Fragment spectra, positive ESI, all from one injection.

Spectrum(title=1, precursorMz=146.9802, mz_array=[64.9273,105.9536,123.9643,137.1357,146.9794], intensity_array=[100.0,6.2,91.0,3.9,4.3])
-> Likely inorganic or metal-containing ion. (p = 0.80). RT = 3.5 min Collision energy 57.

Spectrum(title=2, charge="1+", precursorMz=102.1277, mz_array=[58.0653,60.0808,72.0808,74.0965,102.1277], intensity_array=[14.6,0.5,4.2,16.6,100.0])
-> Likely Triethylamine, CCN(CC)CC (C6H15N, [M+H]+). (p = 0.77). RT = 3.4 min Collision energy 57.
Peak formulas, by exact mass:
- 58.0653 = C3H8N+
- 72.0808 = C4H10N+
- 74.0965 = C4H12N+
- 102.1277 = C6H16N+ precursor
Candidates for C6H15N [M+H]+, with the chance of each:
- Triethylamine, CCN(CC)CC (0.77)
- not listed (0.23)

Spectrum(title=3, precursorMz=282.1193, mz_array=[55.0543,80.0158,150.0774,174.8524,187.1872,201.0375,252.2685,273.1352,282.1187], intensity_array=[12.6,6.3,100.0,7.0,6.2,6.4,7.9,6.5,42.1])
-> Tentative composition C11H16N5O4+. (p = 0.71). RT = 3.5 min Collision energy 57.
Peak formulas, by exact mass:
- 55.0543 = C4H7+
- 150.0774 = C6H8N5+
- 282.1187 = C11H16N5O4+ precursor

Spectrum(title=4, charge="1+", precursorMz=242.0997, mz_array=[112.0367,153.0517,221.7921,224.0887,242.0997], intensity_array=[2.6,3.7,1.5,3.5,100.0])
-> Likely pantothenic acid, CC(C)(CO)C(O)C(=O)NCCC(=O)O (C9H17NO5, [M+Na]+). (p = 0.84). RT = 3.4 min Collision energy 57.
Peak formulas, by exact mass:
- 112.0367 = C3H7NNaO2+
- 153.0517 = C6H10NaO3+
- 224.0887 = C9H15NNaO4+
- 242.0997 = C9H17NNaO5+ precursor
Candidates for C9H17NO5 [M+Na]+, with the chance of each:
- pantothenic acid, CC(C)(CO)C(O)C(=O)NCCC(=O)O (0.84)
- not listed (0.16)

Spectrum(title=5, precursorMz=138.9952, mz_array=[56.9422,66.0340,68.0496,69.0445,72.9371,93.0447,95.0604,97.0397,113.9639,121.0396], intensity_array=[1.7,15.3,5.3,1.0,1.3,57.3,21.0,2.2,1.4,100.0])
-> Formula: undetermined. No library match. The spectrum may be mixed. RT = 3.5 min Collision energy 57.

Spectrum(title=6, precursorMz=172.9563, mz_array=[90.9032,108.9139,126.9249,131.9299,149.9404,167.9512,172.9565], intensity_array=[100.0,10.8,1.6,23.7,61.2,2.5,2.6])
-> Likely inorganic or metal-containing ion. (p = 0.80). RT = 3.4 min Collision energy 57.

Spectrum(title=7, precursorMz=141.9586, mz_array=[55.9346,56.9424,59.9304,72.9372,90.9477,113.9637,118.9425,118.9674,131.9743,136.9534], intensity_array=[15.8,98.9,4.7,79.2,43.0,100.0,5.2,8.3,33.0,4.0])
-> Likely inorganic or metal-containing ion. (p = 0.80). RT = 3.4 min Collision energy 57.

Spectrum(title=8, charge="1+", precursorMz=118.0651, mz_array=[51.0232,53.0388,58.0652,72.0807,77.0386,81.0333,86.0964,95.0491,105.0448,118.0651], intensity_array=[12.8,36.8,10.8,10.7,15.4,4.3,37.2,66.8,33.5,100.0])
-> Ion formula C8H8N+; adduct and structure open. RT = 3.5 min Collision energy 57.

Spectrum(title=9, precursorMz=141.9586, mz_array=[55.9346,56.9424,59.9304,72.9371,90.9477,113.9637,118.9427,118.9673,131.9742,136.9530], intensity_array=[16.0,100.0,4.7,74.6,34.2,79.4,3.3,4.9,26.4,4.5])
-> Likely inorganic or metal-containing ion. (p = 0.80). RT = 3.5 min Collision energy 57.

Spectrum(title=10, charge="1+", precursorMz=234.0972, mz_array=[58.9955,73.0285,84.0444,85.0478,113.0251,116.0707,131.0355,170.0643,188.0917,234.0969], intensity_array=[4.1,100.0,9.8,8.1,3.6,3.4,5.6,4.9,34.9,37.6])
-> Likely formula C9H15NO6 ([M+H]+, ion C9H16NO6+). Class: Carboxylic acids and derivatives. (p = 0.78). RT = 3.4 min Collision energy 57.
Peak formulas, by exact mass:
- 73.0285 = C3H5O2+
- 84.0444 = C4H6NO+
- 188.0917 = C8H14NO4+
- 234.0969 = C9H16NO6+ precursor
Candidates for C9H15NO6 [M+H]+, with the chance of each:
- 2-[bis(2-formyloxyethyl)amino]ethyl formate, O=COCCN(CCOC=O)CCOC=O (0.14)
- 3-[bis(2-carboxyethyl)amino]propanoic acid, O=C(O)CCN(CCC(=O)O)CCC(=O)O (0.05)
- not listed (0.81)

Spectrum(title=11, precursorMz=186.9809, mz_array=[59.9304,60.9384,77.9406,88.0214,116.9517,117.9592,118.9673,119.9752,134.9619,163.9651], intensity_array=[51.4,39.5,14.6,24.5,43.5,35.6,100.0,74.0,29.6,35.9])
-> Likely inorganic or metal-containing ion. (p = 0.80). RT = 3.5 min Collision energy 57.

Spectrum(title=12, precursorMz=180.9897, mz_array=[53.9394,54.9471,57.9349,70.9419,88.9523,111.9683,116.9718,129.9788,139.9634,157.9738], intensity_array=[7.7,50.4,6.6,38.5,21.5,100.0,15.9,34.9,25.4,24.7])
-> Likely inorganic or metal-containing ion. (p = 0.80). RT = 3.6 min Collision energy 57.

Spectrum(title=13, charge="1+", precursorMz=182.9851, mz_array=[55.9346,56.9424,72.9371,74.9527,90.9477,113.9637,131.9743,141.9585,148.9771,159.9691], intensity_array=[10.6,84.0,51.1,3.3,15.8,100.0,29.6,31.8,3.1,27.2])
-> Likely inorganic or metal-containing ion. (p = 0.80). RT = 3.4 min Collision energy 57.

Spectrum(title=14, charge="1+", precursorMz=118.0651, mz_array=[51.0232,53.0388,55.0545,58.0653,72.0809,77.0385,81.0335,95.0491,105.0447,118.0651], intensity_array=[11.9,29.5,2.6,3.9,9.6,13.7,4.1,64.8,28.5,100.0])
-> Ion formula C8H8N+; adduct and structure open. RT = 3.4 min Collision energy 57.

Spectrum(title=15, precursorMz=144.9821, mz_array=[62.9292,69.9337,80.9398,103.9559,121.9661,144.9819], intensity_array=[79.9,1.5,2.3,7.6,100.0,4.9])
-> Likely inorganic or metal-containing ion. (p = 0.80). RT = 3.5 min Collision energy 57.

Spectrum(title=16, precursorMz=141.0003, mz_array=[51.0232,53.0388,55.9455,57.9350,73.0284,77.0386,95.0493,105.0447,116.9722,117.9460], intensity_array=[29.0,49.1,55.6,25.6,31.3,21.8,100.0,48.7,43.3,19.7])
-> Ion formula C6H5O2S+; adduct and structure open. Some main peaks are unassigned, so the spectrum may be mixed. RT = 3.5 min Collision energy 57.

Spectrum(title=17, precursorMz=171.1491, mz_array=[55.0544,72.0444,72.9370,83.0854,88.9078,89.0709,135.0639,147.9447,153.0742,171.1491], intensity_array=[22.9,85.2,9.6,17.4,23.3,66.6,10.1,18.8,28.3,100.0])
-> Tentatively 3-Cyclohexyl-1,1-dimethylurea, CN(C)C(=O)NC1CCCCC1 (C9H18N2O, [M+H]+). (p = 0.70). RT = 3.4 min Collision energy 57.
Peak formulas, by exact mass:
- 55.0544 = C4H7+
- 72.0444 = C3H6NO+
- 83.0854 = C6H11+
- 89.0709 = C3H9N2O+
- 171.1491 = C9H19N2O+ precursor
Candidates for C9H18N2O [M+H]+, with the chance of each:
- 3-Cyclohexyl-1,1-dimethylurea, CN(C)C(=O)NC1CCCCC1 (0.70)
- not listed (0.30)

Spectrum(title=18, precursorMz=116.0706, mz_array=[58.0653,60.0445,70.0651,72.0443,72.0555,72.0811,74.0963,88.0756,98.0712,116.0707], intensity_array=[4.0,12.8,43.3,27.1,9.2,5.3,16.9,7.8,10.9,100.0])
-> Tentatively Proline, O=C(O)C1CCCN1 or a related isomer (C5H9NO2, [M+H]+). (p = 0.53). RT = 3.4 min Collision energy 57.
Peak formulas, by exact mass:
- 58.0653 = C3H8N+
- 60.0445 = C2H6NO+
- 70.0651 = C4H8N+
- 72.0443 = C3H6NO+
- 72.0811 = C4H10N+
- 88.0756 = C4H10NO+
- 116.0707 = C5H10NO2+ precursor
Candidates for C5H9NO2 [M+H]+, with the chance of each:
- Proline, O=C(O)C1CCCN1 (0.37)
- not listed (0.63)

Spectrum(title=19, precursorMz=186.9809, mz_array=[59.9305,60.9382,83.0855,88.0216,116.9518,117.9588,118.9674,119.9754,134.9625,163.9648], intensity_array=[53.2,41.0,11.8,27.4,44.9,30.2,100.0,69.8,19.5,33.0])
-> Likely inorganic or metal-containing ion. (p = 0.80). RT = 3.4 min Collision energy 57.

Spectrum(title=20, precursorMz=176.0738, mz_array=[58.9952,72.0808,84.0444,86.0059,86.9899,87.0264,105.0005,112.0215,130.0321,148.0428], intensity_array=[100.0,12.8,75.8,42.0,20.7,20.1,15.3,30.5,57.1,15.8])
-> Likely formula C7H13NO2S ([M+H]+, ion C7H14NO2S+). (p = 0.82) The spectrum may be mixed. RT = 3.5 min Collision energy 57.
Peak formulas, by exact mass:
- 58.9952 = C2H3S+
- 72.0808 = C4H10N+
- 84.0444 = C4H6NO+
- 86.0059 = C3H4NS+
- 86.9899 = C3H3OS+
- 87.0264 = C4H7S+
- 105.0005 = C3H5O2S+
- 112.0215 = C5H6NS+
- 130.0321 = C5H8NOS+
- 148.0428 = C5H10NO2S+
Candidates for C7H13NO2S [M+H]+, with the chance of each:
- 2-propyl-1,3-thiazolidine-4-carboxylic acid, CCCC1NC(C(=O)O)CS1 (0.18)
- 2-propan-2-yl-1,3-thiazolidine-4-carboxylic acid, CC(C)C1NC(C(=O)O)CS1 (0.07)
- not listed (0.75)

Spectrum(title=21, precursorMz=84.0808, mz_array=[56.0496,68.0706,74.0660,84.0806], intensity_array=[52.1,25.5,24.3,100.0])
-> Likely formula C5H9N ([M+H]+, ion C5H10N+). (p = 0.74). RT = 3.5 min Collision energy 57.
Peak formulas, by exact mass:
- 56.0496 = C3H6N+
- 84.0806 = C5H10N+ precursor
Candidates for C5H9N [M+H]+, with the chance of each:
- Pentanenitrile, CCCCC#N (0.16)
- 2-Methylbutyronitrile, CCC(C)C#N (0.03)
- not listed (0.81)

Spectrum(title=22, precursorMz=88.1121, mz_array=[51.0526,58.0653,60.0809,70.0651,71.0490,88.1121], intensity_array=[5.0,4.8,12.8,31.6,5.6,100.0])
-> Ion formula C5H14N+; adduct and structure open. A better scan would help confirm this. The spectrum may be mixed. RT = 3.5 min Collision energy 57.

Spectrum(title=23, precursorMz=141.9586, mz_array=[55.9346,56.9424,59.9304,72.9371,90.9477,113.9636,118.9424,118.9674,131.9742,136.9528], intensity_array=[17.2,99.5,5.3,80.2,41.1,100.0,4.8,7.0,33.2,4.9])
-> Likely inorganic or metal-containing ion. (p = 0.80). RT = 3.6 min Collision energy 57.

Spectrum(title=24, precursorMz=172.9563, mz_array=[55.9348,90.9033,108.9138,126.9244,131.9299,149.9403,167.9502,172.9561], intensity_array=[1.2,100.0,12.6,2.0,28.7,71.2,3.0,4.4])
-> Likely inorganic or metal-containing ion. (p = 0.80). RT = 3.6 min Collision energy 57.

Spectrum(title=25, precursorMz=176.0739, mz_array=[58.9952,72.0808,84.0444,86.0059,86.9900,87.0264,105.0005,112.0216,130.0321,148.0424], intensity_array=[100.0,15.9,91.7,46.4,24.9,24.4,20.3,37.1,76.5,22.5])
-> Likely formula C7H13NO2S ([M+H]+, ion C7H14NO2S+). Class: Carboxylic acids and derivatives. (p = 0.82) The spectrum may be mixed. RT = 3.4 min Collision energy 57.
Peak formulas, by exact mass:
- 58.9952 = C2H3S+
- 72.0808 = C4H10N+
- 84.0444 = C4H6NO+
- 86.0059 = C3H4NS+
- 86.9900 = C3H3OS+
- 87.0264 = C4H7S+
- 105.0005 = C3H5O2S+
- 112.0216 = C5H6NS+
- 130.0321 = C5H8NOS+
- 148.0424 = C5H10NO2S+
Candidates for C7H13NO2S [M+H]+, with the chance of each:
- 2-propyl-1,3-thiazolidine-4-carboxylic acid, CCCC1NC(C(=O)O)CS1 (0.18)
- 2-propan-2-yl-1,3-thiazolidine-4-carboxylic acid, CC(C)C1NC(C(=O)O)CS1 (0.07)
- not listed (0.75)

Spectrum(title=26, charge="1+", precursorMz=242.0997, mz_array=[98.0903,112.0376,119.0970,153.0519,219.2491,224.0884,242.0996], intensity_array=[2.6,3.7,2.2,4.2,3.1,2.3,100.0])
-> Tentatively pantothenic acid, CC(C)(CO)C(O)C(=O)NCCC(=O)O or a related isomer (C9H17NO5, [M+Na]+). (p = 0.64). RT = 3.5 min Collision energy 57.
Peak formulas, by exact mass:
- 112.0376 = C3H7NNaO2+
- 153.0519 = C6H10NaO3+
- 224.0884 = C9H15NNaO4+
- 242.0996 = C9H17NNaO5+ precursor
Candidates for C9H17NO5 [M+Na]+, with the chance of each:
- pantothenic acid, CC(C)(CO)C(O)C(=O)NCCC(=O)O (0.48)
- CC(C)(CO)C(O)C(=O)OCCC(N)=O (0.03)
- not listed (0.49)

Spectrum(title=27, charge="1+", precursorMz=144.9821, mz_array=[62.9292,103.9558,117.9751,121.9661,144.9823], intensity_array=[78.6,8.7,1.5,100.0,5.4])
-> Likely inorganic or metal-containing ion. (p = 0.80). RT = 3.4 min Collision energy 57.

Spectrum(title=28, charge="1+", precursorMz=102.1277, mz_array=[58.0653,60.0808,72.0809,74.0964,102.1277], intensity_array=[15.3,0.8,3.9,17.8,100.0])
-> Likely Triethylamine, CCN(CC)CC (C6H15N, [M+H]+). (p = 0.77). RT = 3.5 min Collision energy 57.
Peak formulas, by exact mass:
- 58.0653 = C3H8N+
- 60.0808 = C3H10N+
- 72.0809 = C4H10N+
- 74.0964 = C4H12N+
- 102.1277 = C6H16N+ precursor
Candidates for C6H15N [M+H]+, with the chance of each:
- Triethylamine, CCN(CC)CC (0.77)
- not listed (0.23)

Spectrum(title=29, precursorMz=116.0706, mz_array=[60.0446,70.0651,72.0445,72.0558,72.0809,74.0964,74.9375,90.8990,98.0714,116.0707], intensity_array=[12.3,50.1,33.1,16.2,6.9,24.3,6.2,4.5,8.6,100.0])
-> Tentatively Proline, O=C(O)C1CCCN1 or a related isomer (C5H9NO2, [M+H]+). (p = 0.53). RT = 3.5 min Collision energy 57.
Peak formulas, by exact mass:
- 60.0446 = C2H6NO+
- 70.0651 = C4H8N+
- 72.0445 = C3H6NO+
- 72.0809 = C4H10N+
- 116.0707 = C5H10NO2+ precursor
Candidates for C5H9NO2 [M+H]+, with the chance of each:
- Proline, O=C(O)C1CCCN1 (0.37)
- not listed (0.63)

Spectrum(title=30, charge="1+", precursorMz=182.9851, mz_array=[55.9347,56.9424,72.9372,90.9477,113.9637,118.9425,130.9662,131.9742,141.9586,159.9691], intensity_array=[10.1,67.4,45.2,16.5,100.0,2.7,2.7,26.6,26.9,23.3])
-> Likely inorganic or metal-containing ion. (p = 0.80). RT = 3.5 min Collision energy 57.

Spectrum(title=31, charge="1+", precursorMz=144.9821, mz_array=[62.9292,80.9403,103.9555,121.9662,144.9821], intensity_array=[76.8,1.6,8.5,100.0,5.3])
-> Likely inorganic or metal-containing ion. (p = 0.80). RT = 3.5 min Collision energy 57.

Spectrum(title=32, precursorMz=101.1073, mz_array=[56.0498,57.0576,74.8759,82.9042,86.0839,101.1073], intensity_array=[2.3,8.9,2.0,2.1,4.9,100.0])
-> Likely formula C5H12N2 ([M+H]+, ion C5H13N2+). (p = 0.89). RT = 3.5 min Collision energy 57.
Peak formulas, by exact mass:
- 56.0498 = C3H6N+
- 101.1073 = C5H13N2+ precursor
Candidates, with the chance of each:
- dimethylaminomethylidene(dimethyl)azanium, CN(C)C=[N+](C)C as [M]+ (0.10)
- 1,1-dimethyl-2-prop-1-en-2-ylhydrazine, C=C(C)NN(C)C as [M+H]+ (0.06)
- 1,2,3,3-tetramethyldiaziridine, CN1N(C)C1(C)C as [M+H]+ (0.06)
- 1-ethenyl-2-ethyl-1-methylhydrazine, C=CN(C)NCC as [M+H]+ (0.05)
- 1-ethyl-2-prop-1-en-2-ylhydrazine, C=C(C)NNCC as [M+H]+ (0.04)
- not listed (0.69)

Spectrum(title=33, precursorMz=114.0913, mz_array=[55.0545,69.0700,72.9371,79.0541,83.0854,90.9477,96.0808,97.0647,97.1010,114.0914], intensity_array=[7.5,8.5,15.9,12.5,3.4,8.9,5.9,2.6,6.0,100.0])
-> Ion formula C6H12NO+; adduct and structure open. (p = 1.00) The spectrum may be mixed. RT = 3.4 min Collision energy 57.
Peak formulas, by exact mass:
- 55.0545 = C4H7+
- 69.0700 = C5H9+
- 79.0541 = C6H7+
- 96.0808 = C6H10N+
- 97.0647 = C6H9O+
- 114.0914 = C6H12NO+ precursor

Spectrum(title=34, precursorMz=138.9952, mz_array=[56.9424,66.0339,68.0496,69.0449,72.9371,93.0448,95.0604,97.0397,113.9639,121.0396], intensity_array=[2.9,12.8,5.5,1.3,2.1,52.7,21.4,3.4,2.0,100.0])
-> Likely inorganic or metal-containing ion. A better scan would help confirm this. (p = 0.78) The spectrum may be mixed. RT = 3.4 min Collision energy 57.

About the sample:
Sample origin: Homo sapiens
Acquired on: Thermo Q Exactive HF hybrid Orbitrap
Strain: A549
Time: 4 days
Treatment: mock infection (DMEM only)
Material: A549 cells
Sample: genotype: Human
Study: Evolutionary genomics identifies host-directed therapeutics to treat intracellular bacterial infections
